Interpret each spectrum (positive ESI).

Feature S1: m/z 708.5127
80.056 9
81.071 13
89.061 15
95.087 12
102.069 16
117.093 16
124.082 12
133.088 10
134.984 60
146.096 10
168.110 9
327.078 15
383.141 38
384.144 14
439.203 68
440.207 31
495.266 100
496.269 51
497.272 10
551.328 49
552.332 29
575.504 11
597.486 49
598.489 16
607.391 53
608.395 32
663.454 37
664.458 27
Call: Neutral losses: C2H7N to 663.454. Fragments with one fitting formula: 146.096 C10H12N+. tR 349 s.

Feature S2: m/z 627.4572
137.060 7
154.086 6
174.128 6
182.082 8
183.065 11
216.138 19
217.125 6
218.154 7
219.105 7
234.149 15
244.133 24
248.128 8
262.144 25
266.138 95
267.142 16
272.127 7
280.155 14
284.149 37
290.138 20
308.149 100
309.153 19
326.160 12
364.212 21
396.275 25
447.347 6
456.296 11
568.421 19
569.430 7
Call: Tentative composition C34H63N2O8+. (p = 0.56). tR 350 s.
Fragment ions: m/z 568.421 C32H58NO7+; m/z 456.296 C24H42NO7+; m/z 447.347 C28H47O4+; m/z 396.275 C22H38NO5+; m/z 326.160 C16H24NO6+; m/z 308.149 C16H22NO5+; m/z 290.138 C16H20NO4+; m/z 284.149 C14H22NO5+; m/z 280.155 C15H22NO4+; m/z 272.127 C16H18NO3+; m/z 266.138 C14H20NO4+; m/z 262.144 C15H20NO3+; m/z 248.128 C14H18NO3+; m/z 244.133 C15H18NO2+; m/z 234.149 C14H20NO2+; m/z 218.154 C14H20NO+; m/z 216.138 C14H18NO+; m/z 183.065 C9H11O4+; m/z 182.082 C9H12NO3+; m/z 174.128 C12H16N+; m/z 154.086 C8H12NO2+; m/z 137.060 C8H9O2+

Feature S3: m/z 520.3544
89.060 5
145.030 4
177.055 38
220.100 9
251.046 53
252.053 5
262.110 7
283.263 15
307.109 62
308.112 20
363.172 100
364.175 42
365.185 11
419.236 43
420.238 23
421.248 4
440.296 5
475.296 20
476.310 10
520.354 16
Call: Tentatively bis(2,4-ditert-butylphenyl) ethyl phosphate, CCOP(=O)(Oc1ccc(C(C)(C)C)cc1C(C)(C)C)Oc1ccc(C(C)(C)C)cc1C(C)(C)C (C30H47O4P, [M+NH4]+). (p = 0.65). tR 351 s.
Fragment ions: m/z 520.354 C30H51NO4P+ precursor; m/z 475.296 C28H44O4P+; m/z 419.236 C24H36O4P+; m/z 363.172 C20H28O4P+; m/z 307.109 C16H20O4P+; m/z 251.046 C12H12O4P+
Ranked candidates for C30H47O4P [M+NH4]+: bis(2,4-ditert-butylphenyl) ethyl phosphate, CCOP(=O)(Oc1ccc(C(C)(C)C)cc1C(C)(C)C)Oc1ccc(C(C)(C)C)cc1C(C)(C)C (65%); not listed (35%)

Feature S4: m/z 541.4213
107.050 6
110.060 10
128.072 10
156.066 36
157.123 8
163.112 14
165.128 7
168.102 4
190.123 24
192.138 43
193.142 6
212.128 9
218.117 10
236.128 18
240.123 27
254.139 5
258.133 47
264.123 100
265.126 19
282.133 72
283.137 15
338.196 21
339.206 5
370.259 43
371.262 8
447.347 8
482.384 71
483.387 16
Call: Tentative formulas, best first: C30H57N2O6+, score 0.79. If C30H57N2O6+: peaks explained: 482.384 C28H52NO5+, 447.347 C28H47O4+, 370.259 C20H36NO5+, 282.133 C14H20NO5+, 264.123 C14H18NO4+, 258.133 C12H20NO5+, 254.139 C13H20NO4+, 240.123 C12H18NO4+, 236.128 C13H18NO3+, 218.117 C13H16NO2+, 212.128 C11H18NO3+, 192.138 C12H18NO+, 190.123 C12H16NO+, 168.102 C9H14NO2+, 165.128 C11H17O+, 163.112 C11H15O+, 157.123 C9H17O2+, 156.066 C7H10NO3+, 110.060 C6H8NO+. tR 351 s.

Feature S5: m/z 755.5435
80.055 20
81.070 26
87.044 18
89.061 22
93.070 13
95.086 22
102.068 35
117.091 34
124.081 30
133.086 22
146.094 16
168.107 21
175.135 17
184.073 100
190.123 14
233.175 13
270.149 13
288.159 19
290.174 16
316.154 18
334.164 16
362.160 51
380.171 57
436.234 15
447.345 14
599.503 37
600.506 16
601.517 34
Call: Tentative composition C42H77NO8P+. What was isolated is the M+1 isotope of that ion. (p = 0.53). tR 351 s.

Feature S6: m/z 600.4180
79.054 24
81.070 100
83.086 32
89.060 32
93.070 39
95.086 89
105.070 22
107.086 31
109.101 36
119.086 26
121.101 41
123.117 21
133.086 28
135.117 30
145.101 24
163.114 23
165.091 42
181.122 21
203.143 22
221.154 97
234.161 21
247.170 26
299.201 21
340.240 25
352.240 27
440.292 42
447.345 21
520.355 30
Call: Fragments with one fitting formula: 145.101 C11H13+, 135.117 C10H15+, 133.086 C6H13O3+, 123.117 C9H15+, 121.101 C9H13+, 119.086 C9H11+, 109.101 C8H13+, 107.086 C8H11+, 105.070 C8H9+, 95.086 C7H11+, 93.070 C7H9+, 89.060 C4H9O2+, 83.086 C6H11+, 81.070 C6H9+, 79.054 C6H7+. Often a marker: 133.086 (polyethylene glycol unit), 89.060 (polyethylene glycol unit); isomers are possible. tR 352 s.

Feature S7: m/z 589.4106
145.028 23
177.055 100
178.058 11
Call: Tentative composition C35H57O7+. (p = 0.80). tR 352 s.
Fragment ions: m/z 177.055 C10H9O3+; m/z 145.028 C9H5O2+

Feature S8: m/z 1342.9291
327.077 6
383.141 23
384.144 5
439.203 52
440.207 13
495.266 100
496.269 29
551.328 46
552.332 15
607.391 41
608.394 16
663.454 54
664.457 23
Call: Tentative composition C84H130NO8P2+. This ion alone may not settle the call. tR 353 s.

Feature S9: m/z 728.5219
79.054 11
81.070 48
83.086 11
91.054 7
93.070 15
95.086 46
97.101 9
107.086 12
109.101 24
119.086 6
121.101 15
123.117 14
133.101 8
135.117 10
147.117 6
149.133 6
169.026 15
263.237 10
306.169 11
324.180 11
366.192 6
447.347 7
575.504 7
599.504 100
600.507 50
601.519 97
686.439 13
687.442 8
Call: Tentative composition C40H75NO8P+. (p = 0.79). tR 353 s.
Fragment ions: m/z 601.519 C39H69O4+; m/z 599.504 C39H67O4+; m/z 575.504 C37H67O4+; m/z 447.347 C28H47O4+; m/z 324.180 C17H26NO5+; m/z 306.169 C17H24NO4+; m/z 263.237 C18H31O+; m/z 169.026 C4H10O5P+; m/z 149.133 C11H17+; m/z 147.117 C11H15+; m/z 135.117 C10H15+; m/z 133.101 C10H13+; m/z 123.117 C9H15+; m/z 121.101 C9H13+; m/z 119.086 C9H11+; m/z 109.101 C8H13+; m/z 107.086 C8H11+; m/z 97.101 C7H13+; m/z 95.086 C7H11+; m/z 93.070 C7H9+; m/z 91.054 C7H7+; m/z 83.086 C6H11+; m/z 81.070 C6H9+; m/z 79.054 C6H7+
Ranked candidates for C40H71O8P [M+NH4]+: CCCCCC=CCC=CCCCCCCCC(=O)OCC(COP(=O)(O)OC)OC(=O)CCCCCCCC=CCC=CCCCCC (13%); not listed (87%)

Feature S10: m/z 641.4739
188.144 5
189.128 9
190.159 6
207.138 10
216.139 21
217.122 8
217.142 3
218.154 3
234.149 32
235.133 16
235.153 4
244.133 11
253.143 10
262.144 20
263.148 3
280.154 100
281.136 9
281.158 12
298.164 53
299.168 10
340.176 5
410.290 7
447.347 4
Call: Tentative composition C35H65N2O8+. (p = 0.67). tR 353 s.
Fragment ions: m/z 410.290 C23H40NO5+; m/z 340.176 C17H26NO6+; m/z 298.164 C15H24NO5+; m/z 281.136 C10H21N2O7+; m/z 280.154 C15H22NO4+; m/z 262.144 C15H20NO3+; m/z 253.143 C14H21O4+; m/z 244.133 C15H18NO2+; m/z 235.133 C14H19O3+; m/z 234.149 C14H20NO2+; m/z 217.122 C14H17O2+; m/z 216.139 C14H18NO+; m/z 207.138 C13H19O2+; m/z 190.159 C13H20N+; m/z 189.128 C13H17O+; m/z 188.144 C13H18N+

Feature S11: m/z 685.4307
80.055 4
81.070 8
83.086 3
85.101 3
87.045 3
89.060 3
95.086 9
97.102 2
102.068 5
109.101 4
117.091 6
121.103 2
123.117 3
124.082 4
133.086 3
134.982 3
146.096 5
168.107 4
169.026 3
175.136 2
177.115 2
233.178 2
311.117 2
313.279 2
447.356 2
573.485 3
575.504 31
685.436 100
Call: Fragments with one fitting formula: 146.096 C10H12N+, 133.086 C6H13O3+, 123.117 C9H15+, 117.091 C6H13O2+, 109.101 C8H13+, 95.086 C7H11+, 89.060 C4H9O2+, 85.101 C6H13+, 83.086 C6H11+, 81.070 C6H9+. tR 354 s.

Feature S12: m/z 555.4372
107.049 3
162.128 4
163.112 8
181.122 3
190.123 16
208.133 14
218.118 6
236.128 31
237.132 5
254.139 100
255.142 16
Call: Tentative composition C31H59N2O6+. (p = 0.57). tR 355 s.
Fragment ions: m/z 254.139 C13H20NO4+; m/z 236.128 C13H18NO3+; m/z 218.118 C13H16NO2+; m/z 208.133 C12H18NO2+; m/z 190.123 C12H16NO+; m/z 163.112 C11H15O+

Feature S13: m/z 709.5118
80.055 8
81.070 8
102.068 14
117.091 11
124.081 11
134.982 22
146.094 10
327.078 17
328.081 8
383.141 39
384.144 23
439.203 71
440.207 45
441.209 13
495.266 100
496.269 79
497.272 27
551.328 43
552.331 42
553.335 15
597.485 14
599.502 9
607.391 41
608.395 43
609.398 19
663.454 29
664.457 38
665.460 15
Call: Fragments with one fitting formula: 117.091 C6H13O2+, 81.070 C6H9+. tR 355 s.

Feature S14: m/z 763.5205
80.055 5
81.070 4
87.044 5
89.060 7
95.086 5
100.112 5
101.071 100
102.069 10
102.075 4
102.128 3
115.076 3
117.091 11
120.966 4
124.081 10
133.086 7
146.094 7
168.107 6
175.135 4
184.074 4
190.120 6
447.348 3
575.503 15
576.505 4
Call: Fragments with one fitting formula: 133.086 C6H13O3+, 117.091 C6H13O2+, 101.071 C4H9N2O+, 100.112 C6H14N+, 95.086 C7H11+, 89.060 C4H9O2+. tR 356 s.

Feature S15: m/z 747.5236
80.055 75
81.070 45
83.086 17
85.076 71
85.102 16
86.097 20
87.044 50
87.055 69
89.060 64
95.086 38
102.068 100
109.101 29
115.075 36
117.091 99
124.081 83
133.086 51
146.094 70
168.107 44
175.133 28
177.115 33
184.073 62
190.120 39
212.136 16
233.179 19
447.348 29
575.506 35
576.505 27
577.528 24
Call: Fragments with one fitting formula: 133.086 C6H13O3+, 117.091 C6H13O2+, 115.075 C6H11O2+, 109.101 C8H13+, 95.086 C7H11+, 89.060 C4H9O2+, 87.055 C3H7N2O+, 87.044 C4H7O2+, 86.097 C5H12N+, 85.102 C6H13+, 85.076 C4H9N2+, 83.086 C6H11+, 81.070 C6H9+. Often a marker: 133.086 (polyethylene glycol unit), 89.060 (polyethylene glycol unit); isomers are possible. tR 356 s.

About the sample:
Organism: Zea mays
MS platform: Q-Exactive
Preparation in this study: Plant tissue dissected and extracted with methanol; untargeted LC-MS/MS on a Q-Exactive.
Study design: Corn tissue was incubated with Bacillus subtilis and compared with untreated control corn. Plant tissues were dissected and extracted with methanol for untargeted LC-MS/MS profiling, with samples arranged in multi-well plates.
Run details: material: corn plant tissue; treatment: untreated control; extract: methanol
Study: Corn-Bacillus Interaction V
Keywords: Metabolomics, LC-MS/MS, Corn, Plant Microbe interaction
